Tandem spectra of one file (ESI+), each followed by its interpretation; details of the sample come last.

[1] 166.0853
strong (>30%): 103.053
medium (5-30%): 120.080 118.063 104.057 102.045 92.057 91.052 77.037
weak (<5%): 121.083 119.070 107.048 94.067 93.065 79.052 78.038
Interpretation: Best ion formula, uncertain: C9H12NO2+. A better scan would help confirm this. Confidence 0.59. Eluted at 29 s.
Candidates for C9H11NO2 [M+H]+, with the chance of each: Phenylalanine, NC(Cc1ccccc1)C(=O)O, p=20% | other, p=80%
Peak assignments: 77.037: C6H5+ | 103.053: C8H7+ | 120.080: C8H10N+

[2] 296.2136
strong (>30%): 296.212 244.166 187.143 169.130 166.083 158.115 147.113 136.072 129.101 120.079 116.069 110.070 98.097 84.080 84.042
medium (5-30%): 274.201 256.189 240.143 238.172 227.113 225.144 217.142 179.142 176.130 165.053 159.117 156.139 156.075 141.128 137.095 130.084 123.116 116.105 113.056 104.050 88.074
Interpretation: By mass alone: 123.116 C9H15+, 110.070 C5H8N3+, 84.080 C5H10N+. Possible markers: 110.070 (histidine immonium), 84.080 (lysine or pipecolate immonium). Eluted at 39 s.

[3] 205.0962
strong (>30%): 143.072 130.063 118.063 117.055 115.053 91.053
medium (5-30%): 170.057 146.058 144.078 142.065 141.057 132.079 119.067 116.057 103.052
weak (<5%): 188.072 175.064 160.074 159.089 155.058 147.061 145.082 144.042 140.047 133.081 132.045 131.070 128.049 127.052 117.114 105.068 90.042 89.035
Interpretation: Best ion formula, uncertain: C11H13N2O2+. A better scan would help confirm this. Confidence 0.76. Eluted at 39 s.
Peak assignments: 91.053: C7H7+ | 115.053: C9H7+ | 118.063: C8H8N+ | 132.079: C9H10N+ | 142.065: C10H8N+ | 143.072: C10H9N+• | 146.058: C9H8NO+

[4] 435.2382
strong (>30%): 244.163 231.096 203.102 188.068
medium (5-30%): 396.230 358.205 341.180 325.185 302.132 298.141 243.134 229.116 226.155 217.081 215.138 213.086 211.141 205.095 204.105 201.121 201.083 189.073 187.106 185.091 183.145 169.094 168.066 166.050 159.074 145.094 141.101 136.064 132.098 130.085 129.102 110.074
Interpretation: By mass alone: 141.101 C7H13N2O+, 130.085 C6H12NO2+, 129.102 C6H13N2O+. Eluted at 39 s.

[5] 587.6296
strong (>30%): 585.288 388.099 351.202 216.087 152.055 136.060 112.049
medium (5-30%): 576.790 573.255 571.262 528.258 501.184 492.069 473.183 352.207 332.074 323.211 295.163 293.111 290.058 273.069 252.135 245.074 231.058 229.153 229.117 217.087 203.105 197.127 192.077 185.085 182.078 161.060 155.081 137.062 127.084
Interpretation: By mass alone: 155.081 C7H11N2O2+. Eluted at 164 s.

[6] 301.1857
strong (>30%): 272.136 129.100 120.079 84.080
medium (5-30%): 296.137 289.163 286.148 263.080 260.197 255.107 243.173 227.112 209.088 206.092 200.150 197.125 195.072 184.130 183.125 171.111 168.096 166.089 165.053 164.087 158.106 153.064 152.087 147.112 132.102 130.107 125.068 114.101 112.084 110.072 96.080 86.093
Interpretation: By mass alone: 171.111 C8H15N2O2+, 153.064 C7H9N2O2+, 147.112 C6H15N2O2+, 114.101 C5H12N3+, 96.080 C6H10N+, 84.080 C5H10N+. Possible markers: 84.080 (lysine or pipecolate immonium). Eluted at 166 s.

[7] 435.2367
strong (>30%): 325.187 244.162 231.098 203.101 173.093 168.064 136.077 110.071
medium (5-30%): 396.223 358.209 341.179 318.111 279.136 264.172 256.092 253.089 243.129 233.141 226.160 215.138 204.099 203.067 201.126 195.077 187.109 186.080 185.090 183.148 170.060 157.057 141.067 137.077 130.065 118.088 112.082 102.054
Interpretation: By mass alone: 168.064 C8H10NO3+, 102.054 C4H8NO2+. Eluted at 169 s.

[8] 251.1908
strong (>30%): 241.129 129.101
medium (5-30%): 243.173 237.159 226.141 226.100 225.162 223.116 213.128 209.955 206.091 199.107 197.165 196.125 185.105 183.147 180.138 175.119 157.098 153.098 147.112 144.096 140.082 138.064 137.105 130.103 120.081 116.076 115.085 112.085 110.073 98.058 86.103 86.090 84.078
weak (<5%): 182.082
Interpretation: Unassigned. Eluted at 170 s.

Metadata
Organism: Homo sapiens
Mass spectrometer: maXis
Method: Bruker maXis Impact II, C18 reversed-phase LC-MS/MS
Clinical group: cystic fibrosis
Material: sputum
Extract: ethyl acetate and methanol
Data set: Longitudinal CF Sputum Samples
MassIVE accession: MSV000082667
